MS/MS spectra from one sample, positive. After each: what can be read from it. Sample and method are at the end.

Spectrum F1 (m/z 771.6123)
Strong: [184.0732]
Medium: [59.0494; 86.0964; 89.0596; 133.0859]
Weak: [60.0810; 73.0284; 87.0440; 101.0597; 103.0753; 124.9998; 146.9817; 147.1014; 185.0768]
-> Fragments with one fitting formula: 133.0859 C6H13O3+, 89.0596 C4H9O2+, 86.0964 C5H12N+, 59.0494 C3H7O+. Elutes at 9.9 min.

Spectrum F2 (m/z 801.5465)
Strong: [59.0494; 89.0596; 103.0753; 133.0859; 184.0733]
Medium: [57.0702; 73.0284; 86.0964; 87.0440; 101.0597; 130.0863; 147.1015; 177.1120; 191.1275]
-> Fragments with one fitting formula: 147.1015 C7H15O3+, 133.0859 C6H13O3+, 130.0863 C6H12NO2+, 103.0753 C5H11O2+, 101.0597 C5H9O2+, 89.0596 C4H9O2+, 87.0440 C4H7O2+, 86.0964 C5H12N+, 73.0284 C3H5O2+, 59.0494 C3H7O+, 57.0702 C4H9+. Possible markers: 133.0859 (polyethylene glycol unit), 89.0596 (polyethylene glycol unit). Elutes at 10.0 min.

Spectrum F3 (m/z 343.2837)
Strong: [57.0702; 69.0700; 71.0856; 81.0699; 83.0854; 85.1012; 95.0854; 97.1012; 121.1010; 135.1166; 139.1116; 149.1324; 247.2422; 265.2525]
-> [M+H]+ of C20H38O4; a weak lead is 9-acetyloxyoctadecanoic acid, CCCCCCCCCC(CCCCCCCC(=O)O)OC(C)=O or something close to it. Likely class: Fatty Acyls. (p = 0.52). Elutes at 10.0 min.
Annotated peaks: 265.2525 = C18H33O+ loss of C2H6O3; 247.2422 = C18H31+ loss of C2H8O4; 149.1324 = C11H17+; 139.1116 = C9H15O+; 135.1166 = C10H15+; 121.1010 = C9H13+; 97.1012 = C7H13+; 95.0854 = C7H11+; 85.1012 = C6H13+; 83.0854 = C6H11+; 81.0699 = C6H9+; 71.0856 = C5H11+; 69.0700 = C5H9+; 57.0702 = C4H9+
Chance of each structure for C20H38O4 [M+H]+: 9-acetyloxyoctadecanoic acid, CCCCCCCCCC(CCCCCCCC(=O)O)OC(C)=O 0.05; 12-acetyloxyoctadecanoic acid, CCCCCCC(CCCCCCCCCCC(=O)O)OC(C)=O 0.05; 8-acetyloxyoctadecanoic acid, CCCCCCCCCCC(CCCCCCC(=O)O)OC(C)=O 0.05; 10-acetyloxyoctadecanoic acid, CCCCCCCCC(CCCCCCCCC(=O)O)OC(C)=O 0.03; other 0.82

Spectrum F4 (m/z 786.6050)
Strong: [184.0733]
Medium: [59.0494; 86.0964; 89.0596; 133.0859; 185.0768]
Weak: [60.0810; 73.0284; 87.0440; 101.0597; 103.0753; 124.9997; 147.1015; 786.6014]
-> Fragments with one fitting formula: 133.0859 C6H13O3+, 89.0596 C4H9O2+, 86.0964 C5H12N+, 59.0494 C3H7O+. Elutes at 10.4 min.

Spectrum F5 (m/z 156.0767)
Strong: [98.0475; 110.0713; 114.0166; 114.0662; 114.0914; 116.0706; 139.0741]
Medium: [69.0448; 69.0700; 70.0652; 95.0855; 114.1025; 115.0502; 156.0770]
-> Ion formula probably C6H10N3O2+. (p = 0.69). Elutes at 10.4 min.
Annotated peaks: 156.0770 = C6H10N3O2+ (precursor); 139.0741 = C6H9N3O+•; 116.0706 = C5H10NO2+ loss of CN2; 115.0502 = C4H7N2O2+ loss of C2H3N; 114.0662 = C4H8N3O+ loss of C2H2O; 110.0713 = C5H8N3+ loss of CH2O2; 70.0652 = C4H8N+ loss of C2H2N2O2; 69.0700 = C5H9+ loss of CHN3O2; 69.0448 = C3H5N2+ loss of C3H5NO2

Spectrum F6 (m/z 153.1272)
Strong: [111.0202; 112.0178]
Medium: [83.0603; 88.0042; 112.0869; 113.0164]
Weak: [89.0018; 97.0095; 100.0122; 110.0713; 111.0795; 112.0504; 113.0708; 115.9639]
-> Ion formula probably C10H17O+. Some main peaks are unassigned, so the spectrum may be mixed. Elutes at 10.5 min.

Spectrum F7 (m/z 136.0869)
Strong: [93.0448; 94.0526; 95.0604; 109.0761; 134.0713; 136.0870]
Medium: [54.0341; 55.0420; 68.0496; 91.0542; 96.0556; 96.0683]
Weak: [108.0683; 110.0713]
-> The ion is C7H10N3+. (p = 1.00). Elutes at 10.5 min.
Annotated peaks: 136.0870 = C7H10N3+ (precursor); 110.0713 = C5H8N3+ loss of C2H2; 109.0761 = C6H9N2+ loss of HCN; 108.0683 = C6H8N2+•; 95.0604 = C5H7N2+ loss of C2H3N; 94.0526 = C5H6N2+•; 93.0448 = C5H5N2+ loss of C2H5N; 68.0496 = C4H6N+ loss of C3H4N2; 54.0341 = C3H4N+ loss of C4H6N2

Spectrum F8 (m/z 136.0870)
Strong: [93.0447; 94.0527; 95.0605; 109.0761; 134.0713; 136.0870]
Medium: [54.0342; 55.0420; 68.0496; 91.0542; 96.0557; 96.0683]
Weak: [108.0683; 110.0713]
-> The ion is C7H10N3+. (p = 1.00). Elutes at 11.0 min.
Annotated peaks: 136.0870 = C7H10N3+ (precursor); 110.0713 = C5H8N3+ loss of C2H2; 109.0761 = C6H9N2+ loss of HCN; 108.0683 = C6H8N2+•; 95.0605 = C5H7N2+ loss of C2H3N; 94.0527 = C5H6N2+•; 93.0447 = C5H5N2+ loss of C2H5N; 68.0496 = C4H6N+ loss of C3H4N2; 54.0342 = C3H4N+ loss of C4H6N2

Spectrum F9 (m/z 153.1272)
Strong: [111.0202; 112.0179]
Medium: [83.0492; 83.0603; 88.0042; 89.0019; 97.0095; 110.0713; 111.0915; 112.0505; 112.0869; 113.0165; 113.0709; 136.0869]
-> Ion formula probably C10H17O+. Some main peaks are unassigned, so the spectrum may be mixed. Elutes at 11.4 min.

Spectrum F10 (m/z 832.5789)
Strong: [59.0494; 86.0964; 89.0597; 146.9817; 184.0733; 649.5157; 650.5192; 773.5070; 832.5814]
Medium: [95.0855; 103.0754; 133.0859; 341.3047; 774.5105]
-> Ion formula probably C46H84NNaO8P+. A better scan would help confirm this. (p = 0.65). Elutes at 11.5 min.
Annotated peaks: 832.5814 = C46H84NNaO8P+ (precursor); 773.5070 = C43H75NaO8P+ loss of C3H9N; 341.3047 = C21H41O3+; 146.9817 = C2H5NaO4P+; 103.0754 = C5H11O2+; 95.0855 = C7H11+; 86.0964 = C5H12N+; 59.0494 = C3H7O+

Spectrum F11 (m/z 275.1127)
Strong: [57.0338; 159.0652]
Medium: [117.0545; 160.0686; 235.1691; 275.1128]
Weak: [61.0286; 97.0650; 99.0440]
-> Ranked ion formulas (unconfirmed): C12H19O7+, score 0.85. If right, neutral C12H18O7, [M+H]+. Assuming C12H19O7+: assigned ions: 159.0652 C7H11O4+, 117.0545 C5H9O3+, 97.0650 C6H9O+, 57.0338 C3H5O+. Elutes at 11.7 min.

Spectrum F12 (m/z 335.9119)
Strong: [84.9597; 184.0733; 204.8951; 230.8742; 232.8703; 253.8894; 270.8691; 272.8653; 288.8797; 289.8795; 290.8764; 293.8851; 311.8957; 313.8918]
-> Reads as inorganic or metal-containing ion. (p = 0.65). Elutes at 12.1 min.

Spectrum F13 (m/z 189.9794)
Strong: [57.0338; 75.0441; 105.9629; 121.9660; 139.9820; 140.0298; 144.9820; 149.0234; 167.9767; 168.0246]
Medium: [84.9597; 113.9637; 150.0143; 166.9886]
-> Not annotated. Elutes at 12.2 min.

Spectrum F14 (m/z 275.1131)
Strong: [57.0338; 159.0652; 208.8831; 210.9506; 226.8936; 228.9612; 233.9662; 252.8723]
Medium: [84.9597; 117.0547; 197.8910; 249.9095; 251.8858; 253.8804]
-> Fragments with one fitting formula: 159.0652 C7H11O4+, 117.0547 C5H9O3+, 57.0338 C3H5O+. Elutes at 12.4 min.

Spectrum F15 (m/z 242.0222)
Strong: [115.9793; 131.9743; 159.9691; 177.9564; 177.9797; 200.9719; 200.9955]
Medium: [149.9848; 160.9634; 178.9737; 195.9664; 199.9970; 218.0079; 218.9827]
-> Reads as inorganic or metal-containing ion. (p = 0.80). Elutes at 12.5 min.

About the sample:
Species: Baboon
Acquired on: Q Exactive
Preparation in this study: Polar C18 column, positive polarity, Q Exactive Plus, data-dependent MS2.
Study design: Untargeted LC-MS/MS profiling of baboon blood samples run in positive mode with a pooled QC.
Method: Polar C18, positive polarity, Q Exactive Plus, ddMS2
Material: blood
Title: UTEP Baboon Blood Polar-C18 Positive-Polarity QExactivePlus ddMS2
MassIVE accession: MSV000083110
